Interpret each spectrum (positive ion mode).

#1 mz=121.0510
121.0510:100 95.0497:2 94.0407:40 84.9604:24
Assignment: Losses from the precursor: HCN to 94.0407. [M+H]+ of C5H4N4, probably Purine, c1ncc2nc[nH]c2n1. Eluted at 149 s.
Structure candidates for C5H4N4 [M+H]+, most likely first: Purine, c1ncc2nc[nH]c2n1, p=0.86 | other, p=0.14

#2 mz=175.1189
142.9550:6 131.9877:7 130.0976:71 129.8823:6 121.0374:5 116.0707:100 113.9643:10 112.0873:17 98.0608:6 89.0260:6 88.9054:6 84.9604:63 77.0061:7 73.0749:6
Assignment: Losses from the precursor: CH3NO to 130.0976. Tentatively Arginine, NC(N)=NCCCC(N)C(=O)O or a related isomer (C6H14N4O2, [M+H]+). Eluted at 36 s.
Structure candidates for C6H14N4O2 [M+H]+, most likely first: Arginine, NC(N)=NCCCC(N)C(=O)O, p=0.47 | other, p=0.53

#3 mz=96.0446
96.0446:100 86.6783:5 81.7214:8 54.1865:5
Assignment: The ion is C5H6NO+. May be an in-source fragment. Eluted at 82 s.

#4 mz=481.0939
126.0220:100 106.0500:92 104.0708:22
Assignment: No confident formula. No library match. Eluted at 41 s.

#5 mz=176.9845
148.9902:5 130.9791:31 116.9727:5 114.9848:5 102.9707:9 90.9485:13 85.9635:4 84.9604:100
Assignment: Likely inorganic or metal-containing ion. Eluted at 30 s.

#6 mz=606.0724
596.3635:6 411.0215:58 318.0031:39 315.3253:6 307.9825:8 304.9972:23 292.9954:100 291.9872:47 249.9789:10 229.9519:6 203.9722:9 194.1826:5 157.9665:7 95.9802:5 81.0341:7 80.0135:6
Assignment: Candidate ion formulas, none certain: C17H26N3O17P2+ 0.25. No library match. Eluted at 50 s.

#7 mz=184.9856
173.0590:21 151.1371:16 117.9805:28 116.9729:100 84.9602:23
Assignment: Likely inorganic or metal-containing ion. Eluted at 67 s.

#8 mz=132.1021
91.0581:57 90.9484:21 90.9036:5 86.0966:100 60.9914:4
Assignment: Losses from the precursor: CH2O2 to 86.0966. Tentatively Leucine, CC(C)CC(N)C(=O)O or a related isomer (C6H13NO2, [M+H]+). Eluted at 154 s.
Structure candidates for C6H13NO2 [M+H]+, most likely first: Leucine, CC(C)CC(N)C(=O)O, p=0.52 | Isoleucine, CCC(C)C(N)C(=O)O, p=0.04 | other, p=0.44

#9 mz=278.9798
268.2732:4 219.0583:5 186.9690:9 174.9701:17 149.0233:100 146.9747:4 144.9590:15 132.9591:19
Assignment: Candidate ion formulas, none certain: C8H7O9S+ 0.32. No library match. Eluted at 52 s.

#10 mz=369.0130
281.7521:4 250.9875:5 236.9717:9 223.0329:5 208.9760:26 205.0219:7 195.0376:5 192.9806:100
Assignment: Likely inorganic or metal-containing ion. Eluted at 240 s.

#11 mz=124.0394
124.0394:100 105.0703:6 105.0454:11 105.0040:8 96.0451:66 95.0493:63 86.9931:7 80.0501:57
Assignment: Losses from the precursor: CO to 96.0451, CO2 to 80.0501. [M+H]+ of C6H5NO2, probably nicotinic acid, O=C(O)c1cccnc1. Class: Pyridines and derivatives. Eluted at 152 s.
Structure candidates for C6H5NO2 [M+H]+, most likely first: nicotinic acid, O=C(O)c1cccnc1, p=0.71 | Isonicotinic acid, O=C(O)c1ccncc1, p=0.09 | other, p=0.20

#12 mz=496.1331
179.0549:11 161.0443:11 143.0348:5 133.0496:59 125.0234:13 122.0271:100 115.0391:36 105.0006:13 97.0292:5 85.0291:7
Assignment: No confident formula. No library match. Eluted at 46 s.

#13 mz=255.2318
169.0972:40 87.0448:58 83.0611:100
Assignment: C16H31O2+; most likely C16H30O2 as [M+H]+. No structure assigned. Much of the strong signal is not assigned to this ion. Eluted at 248 s.

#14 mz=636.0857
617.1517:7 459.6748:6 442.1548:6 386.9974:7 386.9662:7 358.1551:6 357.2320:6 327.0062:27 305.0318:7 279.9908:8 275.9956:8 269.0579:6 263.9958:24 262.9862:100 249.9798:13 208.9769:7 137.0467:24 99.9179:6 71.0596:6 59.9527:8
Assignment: Candidate ion formulas, none certain: C21H29NNaO16P2+ 0.15. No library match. Eluted at 240 s.

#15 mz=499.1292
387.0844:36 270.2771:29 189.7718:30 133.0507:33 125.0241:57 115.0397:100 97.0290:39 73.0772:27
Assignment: Ion formula probably C18H27O16+. Eluted at 51 s.

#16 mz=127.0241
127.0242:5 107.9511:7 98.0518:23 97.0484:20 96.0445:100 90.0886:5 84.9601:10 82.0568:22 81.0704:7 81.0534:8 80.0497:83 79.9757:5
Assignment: No confident formula. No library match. Eluted at 84 s.

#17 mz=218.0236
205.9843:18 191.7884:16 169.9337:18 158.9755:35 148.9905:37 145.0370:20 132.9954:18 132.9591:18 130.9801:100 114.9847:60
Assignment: Likely inorganic or metal-containing ion. Eluted at 85 s.

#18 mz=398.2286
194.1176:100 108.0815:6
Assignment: Ion formula probably C19H32N3O6+. Eluted at 261 s.

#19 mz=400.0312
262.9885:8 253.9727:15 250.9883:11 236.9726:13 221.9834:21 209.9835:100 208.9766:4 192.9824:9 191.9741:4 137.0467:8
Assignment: Likely inorganic or metal-containing ion. Eluted at 238 s.

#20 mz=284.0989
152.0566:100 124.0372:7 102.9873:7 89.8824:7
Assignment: Losses from the precursor: C5H8O4 to 152.0566. C10H14N5O5+; most likely C10H13N5O5 as [M+H]+. No structure assigned. Eluted at 241 s.
Structure candidates for C10H13N5O5 [M+H]+, most likely first: Guanosine, Nc1nc2c(ncn2C2OC(CO)C(O)C2O)c(=O)[nH]1, p=0.36 | Crotonoside, Nc1nc(O)nc2c1ncn2C1OC(CO)C(O)C1O, p=0.05 | other, p=0.59

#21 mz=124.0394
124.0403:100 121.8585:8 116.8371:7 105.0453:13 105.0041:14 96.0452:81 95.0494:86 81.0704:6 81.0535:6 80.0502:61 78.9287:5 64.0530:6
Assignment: Losses from the precursor: CO to 96.0452, CO2 to 80.0502. The ion is C6H6NO2+. Eluted at 193 s.

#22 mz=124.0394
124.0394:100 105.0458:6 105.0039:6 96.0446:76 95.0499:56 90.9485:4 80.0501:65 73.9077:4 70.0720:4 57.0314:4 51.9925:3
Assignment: Losses from the precursor: CO to 96.0446, CO2 to 80.0501. [M+H]+ of C6H5NO2, probably nicotinic acid, O=C(O)c1cccnc1. Eluted at 110 s.
Structure candidates for C6H5NO2 [M+H]+, most likely first: nicotinic acid, O=C(O)c1cccnc1, p=0.71 | Isonicotinic acid, O=C(O)c1ccncc1, p=0.09 | other, p=0.20

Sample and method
Instrument: Thermo Fusion
Material: metabolite standards
Run type: standard
Title: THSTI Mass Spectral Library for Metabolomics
Keywords: metabolomics, standards
MassIVE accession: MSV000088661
